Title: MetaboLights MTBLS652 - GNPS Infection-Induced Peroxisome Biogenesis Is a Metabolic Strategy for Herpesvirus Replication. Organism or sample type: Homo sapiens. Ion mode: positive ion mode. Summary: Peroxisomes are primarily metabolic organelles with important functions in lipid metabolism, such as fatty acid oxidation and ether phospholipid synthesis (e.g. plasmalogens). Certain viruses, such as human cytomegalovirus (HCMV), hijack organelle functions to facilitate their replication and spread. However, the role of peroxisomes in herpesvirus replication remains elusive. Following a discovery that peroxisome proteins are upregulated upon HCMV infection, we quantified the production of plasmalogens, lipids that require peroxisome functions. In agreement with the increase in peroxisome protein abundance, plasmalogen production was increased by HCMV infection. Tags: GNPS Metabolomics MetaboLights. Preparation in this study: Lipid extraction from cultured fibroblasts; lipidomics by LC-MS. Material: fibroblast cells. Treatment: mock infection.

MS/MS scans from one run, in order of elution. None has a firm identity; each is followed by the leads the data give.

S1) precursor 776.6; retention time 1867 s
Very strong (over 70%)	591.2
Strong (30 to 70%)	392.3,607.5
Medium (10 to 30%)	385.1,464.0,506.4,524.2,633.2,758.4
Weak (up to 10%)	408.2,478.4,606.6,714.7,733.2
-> Ion formula probably C43H87NO8P+. This scan alone may not settle the call.

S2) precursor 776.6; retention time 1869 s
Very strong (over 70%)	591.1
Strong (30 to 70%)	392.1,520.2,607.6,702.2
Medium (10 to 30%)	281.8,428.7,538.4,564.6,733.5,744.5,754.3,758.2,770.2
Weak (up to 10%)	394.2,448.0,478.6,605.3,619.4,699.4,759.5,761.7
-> Ion formula probably C43H87NO8P+. This scan alone may not settle the call.

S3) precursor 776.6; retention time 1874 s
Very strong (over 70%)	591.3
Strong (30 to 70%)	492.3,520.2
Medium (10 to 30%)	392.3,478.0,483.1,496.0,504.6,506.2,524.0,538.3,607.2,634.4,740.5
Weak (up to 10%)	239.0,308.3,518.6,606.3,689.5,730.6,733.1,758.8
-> Ion formula probably C43H87NO8P+. This scan alone may not settle the call.

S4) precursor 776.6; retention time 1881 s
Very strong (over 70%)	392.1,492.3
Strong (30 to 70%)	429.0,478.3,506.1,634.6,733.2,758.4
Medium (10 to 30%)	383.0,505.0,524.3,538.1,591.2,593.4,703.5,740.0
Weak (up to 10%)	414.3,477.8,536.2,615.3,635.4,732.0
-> Ion formula probably C43H87NO8P+. This scan alone may not settle the call.

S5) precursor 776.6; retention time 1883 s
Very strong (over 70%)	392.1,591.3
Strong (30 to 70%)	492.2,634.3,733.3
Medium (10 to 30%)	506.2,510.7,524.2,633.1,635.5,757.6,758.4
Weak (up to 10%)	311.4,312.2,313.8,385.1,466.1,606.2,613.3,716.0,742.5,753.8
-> Ion formula probably C43H87NO8P+. This scan alone may not settle the call.

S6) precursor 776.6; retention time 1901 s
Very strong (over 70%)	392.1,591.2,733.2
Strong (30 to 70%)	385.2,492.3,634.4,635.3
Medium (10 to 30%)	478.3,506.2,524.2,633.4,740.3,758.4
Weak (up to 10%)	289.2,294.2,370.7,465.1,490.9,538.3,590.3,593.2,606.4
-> Ion formula probably C43H87NO8P+. This scan alone may not settle the call.

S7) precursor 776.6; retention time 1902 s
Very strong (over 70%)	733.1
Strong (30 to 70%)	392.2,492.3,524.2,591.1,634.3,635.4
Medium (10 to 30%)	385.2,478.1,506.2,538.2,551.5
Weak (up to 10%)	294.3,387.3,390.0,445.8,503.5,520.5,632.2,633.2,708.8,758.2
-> Ion formula probably C43H87NO8P+. This scan alone may not settle the call.

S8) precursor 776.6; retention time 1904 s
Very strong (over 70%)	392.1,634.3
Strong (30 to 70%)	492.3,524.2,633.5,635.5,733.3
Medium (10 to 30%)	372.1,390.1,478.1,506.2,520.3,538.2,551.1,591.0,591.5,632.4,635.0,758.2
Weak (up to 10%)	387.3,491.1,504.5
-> Ion formula probably C43H87NO8P+. This scan alone may not settle the call.

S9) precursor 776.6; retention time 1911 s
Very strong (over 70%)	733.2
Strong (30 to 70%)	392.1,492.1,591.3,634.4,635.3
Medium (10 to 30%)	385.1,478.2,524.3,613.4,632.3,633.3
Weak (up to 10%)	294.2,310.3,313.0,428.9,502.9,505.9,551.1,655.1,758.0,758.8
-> Ion formula probably C43H87NO8P+. This scan alone may not settle the call.

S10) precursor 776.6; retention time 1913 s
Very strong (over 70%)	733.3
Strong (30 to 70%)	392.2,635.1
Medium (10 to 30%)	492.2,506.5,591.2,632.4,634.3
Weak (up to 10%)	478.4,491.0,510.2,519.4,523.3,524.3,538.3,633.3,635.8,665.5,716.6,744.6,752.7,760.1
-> Ion formula probably C43H87NO8P+. This scan alone may not settle the call.

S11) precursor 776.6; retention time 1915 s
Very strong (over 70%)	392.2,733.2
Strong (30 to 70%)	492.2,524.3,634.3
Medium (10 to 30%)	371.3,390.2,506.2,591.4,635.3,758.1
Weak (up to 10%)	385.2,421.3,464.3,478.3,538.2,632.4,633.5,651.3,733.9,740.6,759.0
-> Ion formula probably C43H87NO8P+. This scan alone may not settle the call.

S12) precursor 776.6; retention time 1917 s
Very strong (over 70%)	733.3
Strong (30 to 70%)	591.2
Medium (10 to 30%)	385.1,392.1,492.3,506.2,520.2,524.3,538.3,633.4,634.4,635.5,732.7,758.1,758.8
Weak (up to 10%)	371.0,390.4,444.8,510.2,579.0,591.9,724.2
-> Ion formula probably C43H87NO8P+. This scan alone may not settle the call.

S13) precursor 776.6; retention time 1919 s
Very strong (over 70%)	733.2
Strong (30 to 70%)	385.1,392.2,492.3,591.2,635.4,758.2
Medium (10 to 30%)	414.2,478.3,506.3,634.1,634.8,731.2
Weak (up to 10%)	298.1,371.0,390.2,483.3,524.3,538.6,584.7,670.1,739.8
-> Ion formula probably C43H87NO8P+. This scan alone may not settle the call.

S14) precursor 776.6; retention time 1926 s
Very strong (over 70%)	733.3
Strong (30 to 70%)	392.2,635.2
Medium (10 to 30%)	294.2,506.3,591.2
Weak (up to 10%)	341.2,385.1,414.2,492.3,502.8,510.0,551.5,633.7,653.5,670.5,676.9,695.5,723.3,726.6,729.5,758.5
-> Ion formula probably C43H87NO8P+.

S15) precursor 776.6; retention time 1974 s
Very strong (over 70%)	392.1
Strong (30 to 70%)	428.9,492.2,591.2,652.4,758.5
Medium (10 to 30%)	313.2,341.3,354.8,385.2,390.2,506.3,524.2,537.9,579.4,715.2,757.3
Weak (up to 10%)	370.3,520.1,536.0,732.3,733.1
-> Ion formula probably C43H87NO8P+.

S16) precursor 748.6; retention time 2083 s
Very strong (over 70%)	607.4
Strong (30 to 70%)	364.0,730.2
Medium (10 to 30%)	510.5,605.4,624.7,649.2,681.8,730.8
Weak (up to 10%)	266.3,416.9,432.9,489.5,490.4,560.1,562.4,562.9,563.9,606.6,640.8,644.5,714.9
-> Ion formula probably C42H87NO7P+.

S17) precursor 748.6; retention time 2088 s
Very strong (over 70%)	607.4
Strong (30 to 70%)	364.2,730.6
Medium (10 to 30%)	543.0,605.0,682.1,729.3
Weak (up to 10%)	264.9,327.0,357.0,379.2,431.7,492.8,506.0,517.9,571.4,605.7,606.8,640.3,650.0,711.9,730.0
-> Ion formula probably C42H87NO7P+.

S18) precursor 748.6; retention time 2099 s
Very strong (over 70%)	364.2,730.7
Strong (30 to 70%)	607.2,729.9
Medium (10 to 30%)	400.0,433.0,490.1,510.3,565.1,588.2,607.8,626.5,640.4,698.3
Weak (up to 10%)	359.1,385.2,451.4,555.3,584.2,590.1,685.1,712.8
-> Ion formula probably C42H87NO7P+. This scan alone may not settle the call.

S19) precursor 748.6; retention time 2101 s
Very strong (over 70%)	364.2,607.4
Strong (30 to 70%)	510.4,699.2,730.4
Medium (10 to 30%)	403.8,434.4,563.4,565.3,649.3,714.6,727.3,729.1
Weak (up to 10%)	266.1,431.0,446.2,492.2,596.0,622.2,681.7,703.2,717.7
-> Ion formula probably C42H87NO7P+.

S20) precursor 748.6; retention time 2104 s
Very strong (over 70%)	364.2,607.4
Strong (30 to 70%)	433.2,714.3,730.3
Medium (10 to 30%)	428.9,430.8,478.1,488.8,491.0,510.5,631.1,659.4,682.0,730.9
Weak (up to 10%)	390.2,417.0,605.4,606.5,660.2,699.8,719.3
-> Ion formula probably C42H87NO7P+. This scan alone may not settle the call.

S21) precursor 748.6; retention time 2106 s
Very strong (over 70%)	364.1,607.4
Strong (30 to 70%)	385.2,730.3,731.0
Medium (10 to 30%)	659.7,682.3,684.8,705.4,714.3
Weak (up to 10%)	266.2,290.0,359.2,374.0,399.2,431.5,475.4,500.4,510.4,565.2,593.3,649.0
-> Ion formula probably C42H87NO7P+. This scan alone may not settle the call.

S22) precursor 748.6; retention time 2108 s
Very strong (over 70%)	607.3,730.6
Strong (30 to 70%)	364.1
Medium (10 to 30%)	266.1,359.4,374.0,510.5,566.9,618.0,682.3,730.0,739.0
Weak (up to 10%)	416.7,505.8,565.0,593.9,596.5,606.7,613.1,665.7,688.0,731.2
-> Ion formula probably C42H87NO7P+. This scan alone may not settle the call.
